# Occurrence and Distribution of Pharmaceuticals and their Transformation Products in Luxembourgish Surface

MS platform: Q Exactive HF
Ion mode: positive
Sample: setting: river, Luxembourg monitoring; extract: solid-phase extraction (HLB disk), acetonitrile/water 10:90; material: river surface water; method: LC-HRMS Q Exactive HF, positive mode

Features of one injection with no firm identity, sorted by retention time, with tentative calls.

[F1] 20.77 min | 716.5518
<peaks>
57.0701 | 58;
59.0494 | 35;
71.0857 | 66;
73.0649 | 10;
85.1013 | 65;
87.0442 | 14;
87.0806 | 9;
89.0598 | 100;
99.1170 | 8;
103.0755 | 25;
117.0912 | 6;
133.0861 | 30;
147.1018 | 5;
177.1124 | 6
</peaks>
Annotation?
Likely formula C36H74O12 ([M+NH4]+, ion C36H78NO12+). Likely class: Organooxygen compounds. Estimated probability 0.83.
Possible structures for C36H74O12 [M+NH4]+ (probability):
CCCCCCCCCCOCC(C)OCC(C)OCC(C)OCC(C)OCCOCCOCCOCCOCCOCCOCCO (in silico) 0.16
not listed 0.84
Peak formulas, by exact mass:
57.0701: C4H9+
59.0494: C3H7O+
71.0857: C5H11+
73.0649: C4H9O+
85.1013: C6H13+
87.0442: C4H7O2+
87.0806: C5H11O+
89.0598: C4H9O2+
99.1170: C7H15+
103.0755: C5H11O2+
117.0912: C6H13O2+
133.0861: C6H13O3+
147.1018: C7H15O3+
177.1124: C8H17O4+

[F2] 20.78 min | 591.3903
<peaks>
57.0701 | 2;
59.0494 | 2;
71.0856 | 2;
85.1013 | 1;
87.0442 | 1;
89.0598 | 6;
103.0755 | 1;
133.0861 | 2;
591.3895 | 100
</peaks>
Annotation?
Ion formula probably C29H60KO9+. Another ion of the same compound would help confirm this. Estimated probability 0.73.
Peak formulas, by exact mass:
57.0701: C4H9+
59.0494: C3H7O+
71.0856: C5H11+
85.1013: C6H13+
87.0442: C4H7O2+
89.0598: C4H9O2+
103.0755: C5H11O2+
133.0861: C6H13O3+
591.3895: precursor

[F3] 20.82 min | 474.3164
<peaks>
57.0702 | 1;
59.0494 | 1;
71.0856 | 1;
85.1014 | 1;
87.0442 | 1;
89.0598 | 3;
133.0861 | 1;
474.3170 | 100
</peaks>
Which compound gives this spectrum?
Fragments with one fitting formula: 89.0598 C4H9O2+, 87.0442 C4H7O2+, 85.1014 C6H13+, 71.0856 C5H11+, 59.0494 C3H7O+, 57.0702 C4H9+. Commonly read as 89.0598 (polyethylene glycol unit), though other structures fit. No formula scored well. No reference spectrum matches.

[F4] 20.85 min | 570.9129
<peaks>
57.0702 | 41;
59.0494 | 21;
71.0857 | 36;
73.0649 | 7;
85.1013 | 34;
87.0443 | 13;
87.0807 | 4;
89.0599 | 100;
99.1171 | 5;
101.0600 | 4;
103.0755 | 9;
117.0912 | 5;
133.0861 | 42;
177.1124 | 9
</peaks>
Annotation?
Fragments with one fitting formula: 99.1171 C7H15+, 89.0599 C4H9O2+, 87.0443 C4H7O2+, 85.1013 C6H13+, 71.0857 C5H11+, 59.0494 C3H7O+, 57.0702 C4H9+. Commonly read as 89.0599 (polyethylene glycol unit), though other structures fit. No formula scored well. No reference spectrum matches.

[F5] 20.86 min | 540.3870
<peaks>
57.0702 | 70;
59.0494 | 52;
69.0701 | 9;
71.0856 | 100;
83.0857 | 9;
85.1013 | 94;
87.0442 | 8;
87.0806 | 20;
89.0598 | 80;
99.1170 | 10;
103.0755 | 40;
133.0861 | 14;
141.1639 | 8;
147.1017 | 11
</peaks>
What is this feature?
Fragments with one fitting formula: 141.1639 C10H21+, 99.1170 C7H15+, 89.0598 C4H9O2+, 87.0442 C4H7O2+, 85.1013 C6H13+, 83.0857 C6H11+, 71.0856 C5H11+, 69.0701 C5H9+, 59.0494 C3H7O+, 57.0702 C4H9+. Commonly read as 89.0598 (polyethylene glycol unit), though other structures fit. Candidate ion formulas, none certain: C30H54NO7+ 0.27. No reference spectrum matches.

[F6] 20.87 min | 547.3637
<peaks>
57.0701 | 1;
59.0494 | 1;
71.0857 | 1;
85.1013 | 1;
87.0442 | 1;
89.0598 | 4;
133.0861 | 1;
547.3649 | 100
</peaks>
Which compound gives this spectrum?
Candidate ion formulas, none certain: C32H51O7+ 0.86. The first would be C32H50O7 as [M+H]+. Under C32H51O7+: fragments: 87.0442 C4H7O2+, 85.1013 C6H13+, 71.0857 C5H11+, 59.0494 C3H7O+, 57.0701 C4H9+. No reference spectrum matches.

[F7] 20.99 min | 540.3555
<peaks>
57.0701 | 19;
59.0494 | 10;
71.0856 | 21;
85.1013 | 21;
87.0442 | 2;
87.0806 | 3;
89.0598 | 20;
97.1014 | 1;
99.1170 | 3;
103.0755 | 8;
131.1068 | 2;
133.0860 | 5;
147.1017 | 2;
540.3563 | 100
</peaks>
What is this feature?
Fragments with one fitting formula: 99.1170 C7H15+, 97.1014 C7H13+, 89.0598 C4H9O2+, 87.0442 C4H7O2+, 85.1013 C6H13+, 71.0856 C5H11+, 59.0494 C3H7O+, 57.0701 C4H9+. Commonly read as 89.0598 (polyethylene glycol unit), though other structures fit. Candidate ion formulas, none certain: C29H50NO8+ 0.19. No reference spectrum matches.

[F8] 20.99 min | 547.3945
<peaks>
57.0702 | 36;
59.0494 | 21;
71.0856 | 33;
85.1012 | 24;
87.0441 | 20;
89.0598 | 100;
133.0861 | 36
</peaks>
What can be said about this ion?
Fragments with one fitting formula: 89.0598 C4H9O2+, 87.0441 C4H7O2+, 85.1012 C6H13+, 71.0856 C5H11+, 59.0494 C3H7O+, 57.0702 C4H9+. Commonly read as 89.0598 (polyethylene glycol unit), though other structures fit. Candidate ion formulas, none certain: C28H55N2O8+ 0.44. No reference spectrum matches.

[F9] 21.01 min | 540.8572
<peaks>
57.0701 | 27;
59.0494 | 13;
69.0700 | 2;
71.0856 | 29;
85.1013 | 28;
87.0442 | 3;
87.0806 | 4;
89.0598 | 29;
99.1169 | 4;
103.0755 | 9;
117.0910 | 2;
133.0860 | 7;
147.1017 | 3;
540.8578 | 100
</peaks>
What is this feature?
Fragments with one fitting formula: 99.1169 C7H15+, 89.0598 C4H9O2+, 87.0442 C4H7O2+, 85.1013 C6H13+, 71.0856 C5H11+, 69.0700 C5H9+, 59.0494 C3H7O+, 57.0701 C4H9+. Commonly read as 89.0598 (polyethylene glycol unit), though other structures fit. No formula scored well. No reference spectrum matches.

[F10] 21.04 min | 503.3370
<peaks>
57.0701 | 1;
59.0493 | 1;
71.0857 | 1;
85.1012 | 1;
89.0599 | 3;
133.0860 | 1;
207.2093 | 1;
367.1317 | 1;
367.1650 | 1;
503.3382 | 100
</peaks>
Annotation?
Fragments with one fitting formula: 89.0599 C4H9O2+, 85.1012 C6H13+, 71.0857 C5H11+, 59.0493 C3H7O+, 57.0701 C4H9+. Commonly read as 89.0599 (polyethylene glycol unit), though other structures fit. No formula scored well. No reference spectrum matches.

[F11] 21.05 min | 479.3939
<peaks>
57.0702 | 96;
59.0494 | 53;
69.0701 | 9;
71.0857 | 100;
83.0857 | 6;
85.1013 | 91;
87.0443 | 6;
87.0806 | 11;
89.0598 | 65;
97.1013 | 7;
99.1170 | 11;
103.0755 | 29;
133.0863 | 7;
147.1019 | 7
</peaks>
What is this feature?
Tentatively 3,6,9,12,15,18-Hexaoxadotriacontan-1-ol, CCCCCCCCCCCCCCOCCOCCOCCOCCOCCOCCO or a related isomer (C26H54O7, [M+H]+). Likely class: Organooxygen compounds. Estimated probability 0.63.
Possible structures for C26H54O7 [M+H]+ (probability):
3,6,9,12,15,18-Hexaoxadotriacontan-1-ol, CCCCCCCCCCCCCCOCCOCCOCCOCCOCCOCCO 0.63
not listed 0.37
Peak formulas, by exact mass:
57.0702: C4H9+
59.0494: C3H7O+
69.0701: C5H9+
71.0857: C5H11+
83.0857: C6H11+
85.1013: C6H13+
87.0443: C4H7O2+
87.0806: C5H11O+
97.1013: C7H13+
99.1170: C7H15+
103.0755: C5H11O2+
147.1019: C7H15O3+

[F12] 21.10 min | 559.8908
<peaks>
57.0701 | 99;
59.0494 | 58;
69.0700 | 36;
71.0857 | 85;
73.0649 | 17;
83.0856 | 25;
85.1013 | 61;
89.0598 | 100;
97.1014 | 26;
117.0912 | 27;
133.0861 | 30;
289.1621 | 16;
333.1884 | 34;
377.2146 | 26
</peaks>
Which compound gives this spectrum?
Fragments with one fitting formula: 97.1014 C7H13+, 89.0598 C4H9O2+, 85.1013 C6H13+, 83.0856 C6H11+, 71.0857 C5H11+, 69.0700 C5H9+, 59.0494 C3H7O+, 57.0701 C4H9+. Commonly read as 89.0598 (polyethylene glycol unit), though other structures fit. No formula scored well. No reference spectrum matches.

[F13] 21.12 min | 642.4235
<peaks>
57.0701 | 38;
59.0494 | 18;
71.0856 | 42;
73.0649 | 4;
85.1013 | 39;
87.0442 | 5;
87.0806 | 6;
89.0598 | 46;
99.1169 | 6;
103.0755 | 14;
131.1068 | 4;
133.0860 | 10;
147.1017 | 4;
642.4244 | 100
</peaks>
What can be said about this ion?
Fragments with one fitting formula: 99.1169 C7H15+, 89.0598 C4H9O2+, 87.0442 C4H7O2+, 85.1013 C6H13+, 71.0856 C5H11+, 59.0494 C3H7O+, 57.0701 C4H9+. Commonly read as 89.0598 (polyethylene glycol unit), though other structures fit. Candidate ion formulas, none certain: C34H60NO10+ 0.26. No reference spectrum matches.

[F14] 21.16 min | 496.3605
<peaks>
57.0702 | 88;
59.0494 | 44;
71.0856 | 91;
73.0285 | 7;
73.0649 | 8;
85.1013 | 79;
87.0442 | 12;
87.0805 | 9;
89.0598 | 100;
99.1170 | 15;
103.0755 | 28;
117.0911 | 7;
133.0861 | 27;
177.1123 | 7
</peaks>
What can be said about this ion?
Fragments with one fitting formula: 103.0755 C5H11O2+, 99.1170 C7H15+, 89.0598 C4H9O2+, 87.0442 C4H7O2+, 85.1013 C6H13+, 73.0285 C3H5O2+, 71.0856 C5H11+, 59.0494 C3H7O+, 57.0702 C4H9+. Commonly read as 89.0598 (polyethylene glycol unit), though other structures fit. Candidate ion formulas, none certain: C26H51NNaO6+ 0.11. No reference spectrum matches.

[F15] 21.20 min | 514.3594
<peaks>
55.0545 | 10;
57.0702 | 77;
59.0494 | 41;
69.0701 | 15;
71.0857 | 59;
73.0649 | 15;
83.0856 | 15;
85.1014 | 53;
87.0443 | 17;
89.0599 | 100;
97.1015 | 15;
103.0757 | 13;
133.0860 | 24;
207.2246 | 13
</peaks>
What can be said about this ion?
Fragments with one fitting formula: 103.0757 C5H11O2+, 97.1015 C7H13+, 89.0599 C4H9O2+, 87.0443 C4H7O2+, 85.1014 C6H13+, 83.0856 C6H11+, 73.0649 C4H9O+, 71.0857 C5H11+, 69.0701 C5H9+, 59.0494 C3H7O+, 57.0702 C4H9+, 55.0545 C4H7+. Commonly read as 89.0599 (polyethylene glycol unit), though other structures fit. Candidate ion formulas, none certain: C24H52NO10+ 0.36. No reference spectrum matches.
